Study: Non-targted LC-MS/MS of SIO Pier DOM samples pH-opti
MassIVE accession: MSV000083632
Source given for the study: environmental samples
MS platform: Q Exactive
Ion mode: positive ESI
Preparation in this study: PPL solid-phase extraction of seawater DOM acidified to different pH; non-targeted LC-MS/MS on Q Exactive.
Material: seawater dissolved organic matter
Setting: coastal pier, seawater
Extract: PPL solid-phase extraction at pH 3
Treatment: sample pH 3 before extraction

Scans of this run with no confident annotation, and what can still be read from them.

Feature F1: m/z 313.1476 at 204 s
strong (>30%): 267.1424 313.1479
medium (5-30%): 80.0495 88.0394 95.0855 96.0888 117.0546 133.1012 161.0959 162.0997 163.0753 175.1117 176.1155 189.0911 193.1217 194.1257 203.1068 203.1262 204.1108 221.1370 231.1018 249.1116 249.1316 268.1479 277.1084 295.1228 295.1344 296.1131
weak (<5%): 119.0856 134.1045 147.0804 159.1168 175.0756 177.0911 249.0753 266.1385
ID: Ion formula C15H22NO6+; adduct and structure open. What was isolated is the M+1 isotope of that ion.

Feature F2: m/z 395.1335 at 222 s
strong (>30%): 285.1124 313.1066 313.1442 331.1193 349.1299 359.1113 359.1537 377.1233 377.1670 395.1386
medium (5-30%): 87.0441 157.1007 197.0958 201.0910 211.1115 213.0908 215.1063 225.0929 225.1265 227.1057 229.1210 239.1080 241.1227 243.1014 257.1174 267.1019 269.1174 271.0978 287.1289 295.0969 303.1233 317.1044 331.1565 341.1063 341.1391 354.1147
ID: Losses from the precursor: H2O to 377.1233, 2 H2O to 359.1113. By mass alone: 157.1007 C12H13+, 87.0441 C4H7O2+. No formula scored well. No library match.

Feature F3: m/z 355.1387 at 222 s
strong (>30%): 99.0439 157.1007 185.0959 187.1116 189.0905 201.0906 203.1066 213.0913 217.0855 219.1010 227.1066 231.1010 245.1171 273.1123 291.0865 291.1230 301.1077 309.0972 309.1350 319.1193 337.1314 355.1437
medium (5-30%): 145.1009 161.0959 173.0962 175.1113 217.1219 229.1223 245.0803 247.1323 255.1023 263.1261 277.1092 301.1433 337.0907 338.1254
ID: Ion C17H23O8+, likely [M+H]+ of C17H22O8; structure open. (p = 0.93).
Annotated peaks: 99.0439: C5H7O2+; 145.1009: C11H13+; 157.1007: C12H13+ loss of C5H10O8; 161.0959: C11H13O+ loss of C6H10O7; 173.0962: C12H13O+ loss of C5H10O7; 175.1113: C12H15O+ loss of C5H8O7; 185.0959: C13H13O+ loss of C4H10O7; 187.1116: C13H15O+ loss of C4H8O7; 189.0905: C12H13O2+ loss of C5H10O6; 201.0906: C13H13O2+ loss of C4H10O6; 203.1066: C13H15O2+ loss of C4H8O6; 213.0913: C14H13O2+ loss of C3H10O6; 217.0855: C13H13O3+ loss of C4H10O5; 217.1219: C14H17O2+ loss of C3H6O6; 219.1010: C13H15O3+ loss of C4H8O5; 227.1066: C15H15O2+ loss of C2H8O6; 229.1223: C15H17O2+ loss of C2H6O6; 231.1010: C14H15O3+ loss of C3H8O5; 245.0803: C14H13O4+ loss of C3H10O4; 245.1171: C15H17O3+ loss of C2H6O5; 247.1323: C15H19O3+ loss of C2H4O5; 255.1023: C16H15O3+ loss of CH8O5; 273.1123: C16H17O4+ loss of CH6O4; 291.0865: C15H15O6+ loss of C2H8O2; 291.1230: C16H19O5+ loss of CH2O2 + H2O; 301.1077: C17H17O5+ loss of 3 H2O; 309.0972: C15H17O7+ loss of C2H6O

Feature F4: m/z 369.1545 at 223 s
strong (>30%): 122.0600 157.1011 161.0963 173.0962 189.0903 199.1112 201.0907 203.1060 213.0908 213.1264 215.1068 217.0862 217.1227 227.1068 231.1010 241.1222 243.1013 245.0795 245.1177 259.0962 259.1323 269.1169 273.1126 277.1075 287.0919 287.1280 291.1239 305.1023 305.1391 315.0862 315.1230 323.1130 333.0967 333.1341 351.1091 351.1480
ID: Ion C18H25O8+, likely [M+H]+ of C18H24O8; structure open. (p = 0.88).
Annotated peaks: 157.1011: C12H13+; 161.0963: C11H13O+; 173.0962: C12H13O+ loss of C6H12O7; 189.0903: C12H13O2+ loss of C6H12O6; 199.1112: C14H15O+ loss of C4H10O7; 201.0907: C13H13O2+ loss of C5H12O6; 203.1060: C13H15O2+ loss of C5H10O6; 213.1264: C15H17O+ loss of C3H8O7; 215.1068: C14H15O2+ loss of C4H10O6; 217.0862: C13H13O3+ loss of C5H12O5; 217.1227: C14H17O2+ loss of C4H8O6; 227.1068: C15H15O2+ loss of C3H10O6; 231.1010: C14H15O3+ loss of C4H10O5; 241.1222: C16H17O2+ loss of C2H8O6; 243.1013: C15H15O3+ loss of C3H10O5; 245.1177: C15H17O3+ loss of C3H8O5; 259.0962: C15H15O4+ loss of C3H10O4; 259.1323: C16H19O3+ loss of C2H6O5; 269.1169: C17H17O3+ loss of CH8O5; 273.1126: C16H17O4+ loss of C2H8O4; 277.1075: C15H17O5+ loss of C3H8O3; 287.0919: C16H15O5+ loss of C2H10O3; 287.1280: C17H19O4+ loss of CH6O4; 305.1023: C16H17O6+ loss of C2H8O2; 305.1391: C17H21O5+ loss of CH2O2 + H2O; 315.1230: C18H19O5+ loss of 3 H2O; 323.1130: C16H19O7+ loss of C2H6O

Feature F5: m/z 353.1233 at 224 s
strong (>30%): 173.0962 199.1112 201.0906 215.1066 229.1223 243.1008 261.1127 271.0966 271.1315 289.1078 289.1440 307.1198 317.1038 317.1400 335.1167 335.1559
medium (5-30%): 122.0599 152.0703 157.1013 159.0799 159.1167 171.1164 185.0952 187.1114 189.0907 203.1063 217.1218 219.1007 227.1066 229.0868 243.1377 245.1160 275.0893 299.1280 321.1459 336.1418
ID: Ion C17H21O8+, likely [M+H]+ of C17H20O8; structure open. (p = 0.88).
Annotated peaks: 157.1013: C12H13+ loss of C5H8O8; 159.0799: C11H11O+ loss of C6H10O7; 159.1167: C12H15+ loss of C5H6O8; 171.1164: C13H15+ loss of C4H6O8; 173.0962: C12H13O+ loss of C5H8O7; 185.0952: C13H13O+ loss of C4H8O7; 187.1114: C13H15O+ loss of C4H6O7; 189.0907: C12H13O2+ loss of C5H8O6; 199.1112: C14H15O+ loss of C3H6O7; 201.0906: C13H13O2+ loss of C4H8O6; 203.1063: C13H15O2+ loss of C4H6O6; 215.1066: C14H15O2+ loss of C3H6O6; 217.1218: C14H17O2+ loss of C3H4O6; 219.1007: C13H15O3+ loss of C4H6O5; 227.1066: C15H15O2+ loss of C2H6O6; 229.1223: C15H17O2+ loss of C2H4O6; 243.1008: C15H15O3+ loss of C2H6O5; 245.1160: C15H17O3+ loss of C2H4O5; 261.1127: C15H17O4+ loss of C2H4O4; 271.0966: C16H15O4+ loss of CH6O4; 289.1078: C16H17O5+ loss of CH2O2 + H2O

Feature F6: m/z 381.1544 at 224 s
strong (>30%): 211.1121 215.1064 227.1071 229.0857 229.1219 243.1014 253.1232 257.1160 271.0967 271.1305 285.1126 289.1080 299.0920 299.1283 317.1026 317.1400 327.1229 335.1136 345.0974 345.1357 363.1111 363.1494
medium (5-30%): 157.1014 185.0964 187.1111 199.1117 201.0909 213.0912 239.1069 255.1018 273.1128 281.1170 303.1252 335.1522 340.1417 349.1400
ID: Losses from the precursor: C2H6O to 335.1136, 3 H2O to 327.1229, C6H12O6 to 201.0909. By mass alone: 157.1014 C12H13+. No formula scored well. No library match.

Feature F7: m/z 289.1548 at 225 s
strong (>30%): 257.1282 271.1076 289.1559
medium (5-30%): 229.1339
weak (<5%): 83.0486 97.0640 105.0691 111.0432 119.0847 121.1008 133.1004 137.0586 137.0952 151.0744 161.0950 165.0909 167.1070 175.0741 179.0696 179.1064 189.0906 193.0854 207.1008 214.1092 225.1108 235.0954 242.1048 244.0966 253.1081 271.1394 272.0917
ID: Tentatively COC(=O)c1ccc(C)cc1C1=NC(C)(C(C)C)C(=O)N1 (C16H20N2O3, [M+H]+). (p = 0.60).
Annotated peaks: 229.1339: C14H17N2O+ loss of C2H4O2; 257.1282: C15H17N2O2+ loss of CH4O; 289.1559: precursor
Candidates for C16H20N2O3 [M+H]+, with the chance of each: 0.60 COC(=O)c1ccc(C)cc1C1=NC(C)(C(C)C)C(=O)N1; 0.16 Imazamethabenz methyl (meta), COC(=O)c1cc(C)ccc1C1=NC(C)(C(C)C)C(=O)N1; 0.06 Rollipyrrole, C=CC1=C(C)C(=O)NC1(C=C1NC(=O)C(CC)=C1C)OC; 0.04 CCC1=C(C)C(=O)NC1=Cc1[nH]c(C)c(C(=O)OC)c1C; 0.14 none of these

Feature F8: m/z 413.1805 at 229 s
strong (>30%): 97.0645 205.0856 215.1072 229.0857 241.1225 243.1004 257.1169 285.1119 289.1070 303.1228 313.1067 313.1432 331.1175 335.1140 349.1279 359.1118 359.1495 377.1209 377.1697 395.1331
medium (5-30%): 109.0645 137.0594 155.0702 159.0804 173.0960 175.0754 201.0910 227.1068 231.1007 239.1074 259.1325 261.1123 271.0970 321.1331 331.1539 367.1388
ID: Ion C20H29O9+, likely [M+H]+ of C20H28O9; structure open. (p = 0.77).
Annotated peaks: 97.0645: C6H9O+; 109.0645: C7H9O+; 137.0594: C8H9O2+; 155.0702: C8H11O3+; 159.0804: C11H11O+; 173.0960: C12H13O+; 175.0754: C11H11O2+; 201.0910: C13H13O2+; 205.0856: C12H13O3+; 215.1072: C14H15O2+ loss of C6H14O7; 227.1068: C15H15O2+ loss of C5H14O7; 231.1007: C14H15O3+ loss of C6H14O6; 259.1325: C16H19O3+ loss of C4H10O6; 261.1123: C15H17O4+ loss of C5H12O5; 285.1119: C17H17O4+ loss of C3H12O5; 303.1228: C17H19O5+ loss of C3H10O4; 313.1067: C18H17O5+ loss of C2H12O4; 313.1432: C19H21O4+ loss of CH8O5; 321.1331: C17H21O6+ loss of C3H8O3; 331.1175: C18H19O6+ loss of C2H10O3; 331.1539: C19H23O5+ loss of CH6O4; 349.1279: C18H21O7+ loss of C2H8O2; 359.1495: C20H23O6+ loss of 3 H2O; 367.1388: C18H23O8+ loss of C2H6O
